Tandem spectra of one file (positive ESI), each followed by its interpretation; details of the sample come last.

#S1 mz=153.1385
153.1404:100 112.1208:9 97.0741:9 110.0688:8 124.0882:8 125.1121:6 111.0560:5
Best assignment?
Ion formula probably C9H17N2+. RT = 13.7 min

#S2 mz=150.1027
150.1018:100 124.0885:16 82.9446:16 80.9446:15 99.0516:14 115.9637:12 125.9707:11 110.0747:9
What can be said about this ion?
Ion formula probably C8H12N3+. RT = 13.7 min

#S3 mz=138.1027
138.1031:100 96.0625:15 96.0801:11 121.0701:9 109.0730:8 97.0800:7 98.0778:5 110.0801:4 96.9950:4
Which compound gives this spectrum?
Composition C7H12N3+; not identified further. A better scan would help confirm this. RT = 13.9 min

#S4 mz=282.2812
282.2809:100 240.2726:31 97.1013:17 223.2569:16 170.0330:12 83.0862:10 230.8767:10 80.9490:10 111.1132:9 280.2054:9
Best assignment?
Small ions: 97.1013 C7H13+, 83.0862 C6H11+. No formula scored well. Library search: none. RT = 14.0 min

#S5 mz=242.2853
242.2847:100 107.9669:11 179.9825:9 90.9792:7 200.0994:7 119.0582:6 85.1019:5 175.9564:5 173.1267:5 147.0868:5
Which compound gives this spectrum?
Ion formula probably C16H36N+. A better scan would help confirm this. RT = 13.7 min

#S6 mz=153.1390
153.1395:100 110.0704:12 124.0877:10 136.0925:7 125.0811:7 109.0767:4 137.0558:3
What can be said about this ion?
Ion formula probably C9H17N2+. RT = 14.0 min

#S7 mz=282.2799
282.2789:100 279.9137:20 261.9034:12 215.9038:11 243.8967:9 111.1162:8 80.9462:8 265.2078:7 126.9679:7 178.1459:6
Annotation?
Ion formula probably C18H36NO+. A better scan would help confirm this. RT = 13.6 min

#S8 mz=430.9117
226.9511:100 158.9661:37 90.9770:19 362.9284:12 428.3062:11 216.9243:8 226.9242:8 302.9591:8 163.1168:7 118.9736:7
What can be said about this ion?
Reads as inorganic or metal-containing ion. RT = 13.9 min

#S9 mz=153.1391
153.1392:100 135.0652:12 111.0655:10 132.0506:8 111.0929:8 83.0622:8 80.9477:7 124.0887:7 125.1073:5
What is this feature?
Composition C9H17N2+; not identified further. A better scan would help confirm this. RT = 13.7 min

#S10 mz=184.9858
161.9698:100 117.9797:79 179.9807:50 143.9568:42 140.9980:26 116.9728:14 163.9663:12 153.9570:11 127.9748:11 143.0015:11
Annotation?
Reads as inorganic or metal-containing ion. RT = 14.1 min

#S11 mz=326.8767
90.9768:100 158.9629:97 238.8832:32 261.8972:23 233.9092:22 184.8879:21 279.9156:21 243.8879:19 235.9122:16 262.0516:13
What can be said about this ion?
Reads as inorganic or metal-containing ion. RT = 13.6 min

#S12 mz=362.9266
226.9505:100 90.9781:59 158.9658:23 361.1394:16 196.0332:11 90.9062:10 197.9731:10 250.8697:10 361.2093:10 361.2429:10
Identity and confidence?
Reads as inorganic or metal-containing ion. RT = 13.8 min

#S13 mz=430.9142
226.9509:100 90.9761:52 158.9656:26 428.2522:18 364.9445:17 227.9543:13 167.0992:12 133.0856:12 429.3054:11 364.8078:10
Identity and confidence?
Reads as inorganic or metal-containing ion. A better scan would help confirm this. RT = 14.0 min

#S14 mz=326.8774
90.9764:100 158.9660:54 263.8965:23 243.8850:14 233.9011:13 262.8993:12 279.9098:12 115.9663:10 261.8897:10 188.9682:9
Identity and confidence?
Reads as inorganic or metal-containing ion. RT = 13.7 min

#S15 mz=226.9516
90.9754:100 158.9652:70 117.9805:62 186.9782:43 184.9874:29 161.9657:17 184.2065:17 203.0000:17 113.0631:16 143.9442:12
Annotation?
Reads as inorganic or metal-containing ion. RT = 13.7 min

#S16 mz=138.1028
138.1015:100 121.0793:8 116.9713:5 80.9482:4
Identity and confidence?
Composition C7H12N3+; not identified further. A better scan would help confirm this. RT = 13.9 min

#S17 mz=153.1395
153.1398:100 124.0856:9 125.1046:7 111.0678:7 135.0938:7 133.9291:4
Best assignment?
Ion formula probably C9H17N2+. A better scan would help confirm this. RT = 14.0 min

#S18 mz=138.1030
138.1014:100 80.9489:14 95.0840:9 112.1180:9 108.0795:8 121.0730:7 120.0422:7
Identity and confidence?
Composition C7H12N3+; not identified further. A better scan would help confirm this. RT = 13.9 min

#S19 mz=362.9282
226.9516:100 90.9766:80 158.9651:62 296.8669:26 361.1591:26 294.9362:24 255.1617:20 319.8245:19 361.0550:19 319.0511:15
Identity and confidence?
Reads as inorganic or metal-containing ion. A better scan would help confirm this. RT = 13.8 min

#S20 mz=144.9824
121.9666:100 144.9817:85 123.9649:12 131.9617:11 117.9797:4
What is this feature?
Reads as inorganic or metal-containing ion. RT = 13.9 min

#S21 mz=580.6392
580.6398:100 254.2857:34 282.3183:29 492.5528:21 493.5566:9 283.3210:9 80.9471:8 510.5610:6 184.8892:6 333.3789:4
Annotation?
Ion formula probably C39H82NO+. RT = 13.6 min

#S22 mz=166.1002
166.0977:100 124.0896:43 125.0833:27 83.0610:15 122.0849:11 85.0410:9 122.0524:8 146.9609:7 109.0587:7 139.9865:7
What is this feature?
Losses from the precursor: C2H2O to 124.0896. No formula scored well. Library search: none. RT = 13.9 min

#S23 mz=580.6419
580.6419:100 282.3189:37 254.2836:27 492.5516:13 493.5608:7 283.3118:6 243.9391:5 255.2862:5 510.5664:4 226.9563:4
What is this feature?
Composition C39H82NO+; not identified further. A better scan would help confirm this. RT = 13.9 min

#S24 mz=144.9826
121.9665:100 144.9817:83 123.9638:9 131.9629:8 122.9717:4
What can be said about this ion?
Reads as inorganic or metal-containing ion. RT = 13.9 min

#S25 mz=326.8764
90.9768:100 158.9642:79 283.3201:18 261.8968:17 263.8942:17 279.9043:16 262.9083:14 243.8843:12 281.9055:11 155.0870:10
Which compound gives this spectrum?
Reads as inorganic or metal-containing ion. RT = 13.7 min

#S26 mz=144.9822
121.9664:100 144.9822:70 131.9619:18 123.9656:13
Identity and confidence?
Reads as inorganic or metal-containing ion. RT = 13.9 min

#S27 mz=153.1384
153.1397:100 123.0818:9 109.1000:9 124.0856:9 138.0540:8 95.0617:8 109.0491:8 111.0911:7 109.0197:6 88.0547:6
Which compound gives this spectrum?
Ion formula probably C9H17N2+. A better scan would help confirm this. RT = 13.9 min

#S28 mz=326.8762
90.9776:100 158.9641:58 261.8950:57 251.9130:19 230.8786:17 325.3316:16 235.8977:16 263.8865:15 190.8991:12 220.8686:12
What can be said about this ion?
Reads as inorganic or metal-containing ion. RT = 13.7 min

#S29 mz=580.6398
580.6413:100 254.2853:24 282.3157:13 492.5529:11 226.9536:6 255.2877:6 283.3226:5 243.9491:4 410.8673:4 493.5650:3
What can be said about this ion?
Ion formula probably C39H82NO+. RT = 13.8 min.
Annotated peaks: 254.2853 = C17H36N+; 282.3157 = C19H40N+; 492.5529 = C34H70N+; 580.6413 = C39H82NO+ (precursor)

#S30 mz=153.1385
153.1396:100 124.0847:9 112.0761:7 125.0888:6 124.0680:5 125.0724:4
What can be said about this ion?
Ion formula probably C9H17N2+. A better scan would help confirm this. RT = 14.0 min

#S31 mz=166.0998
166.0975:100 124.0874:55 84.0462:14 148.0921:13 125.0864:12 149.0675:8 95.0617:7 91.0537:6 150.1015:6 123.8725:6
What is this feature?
Small ions: 124.0874 C6H10N3+. No formula scored well. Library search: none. RT = 13.9 min

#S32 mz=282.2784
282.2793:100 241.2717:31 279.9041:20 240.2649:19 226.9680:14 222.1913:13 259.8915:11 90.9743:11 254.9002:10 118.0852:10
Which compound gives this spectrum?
Ion formula probably C18H36NO+. A better scan would help confirm this. Much of the strong signal is not assigned to this ion. RT = 13.8 min

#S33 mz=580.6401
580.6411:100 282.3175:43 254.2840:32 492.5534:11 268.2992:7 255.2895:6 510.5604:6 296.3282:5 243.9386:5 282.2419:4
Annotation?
Ion formula probably C39H82NO+. RT = 13.9 min

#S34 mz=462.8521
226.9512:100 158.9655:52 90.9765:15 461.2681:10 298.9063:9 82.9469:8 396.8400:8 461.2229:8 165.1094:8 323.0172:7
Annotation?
Reads as inorganic or metal-containing ion. RT = 14.0 min

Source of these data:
Sample origin: Citrus sinensis
Instrument: maXis 4G
Preparation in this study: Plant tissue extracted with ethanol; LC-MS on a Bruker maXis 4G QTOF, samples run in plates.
Sample: health: Unclassified; strain: Valencia; genotype: rootstock: Swingle; material: Budwood; hlb disease rating: 2.5
Study: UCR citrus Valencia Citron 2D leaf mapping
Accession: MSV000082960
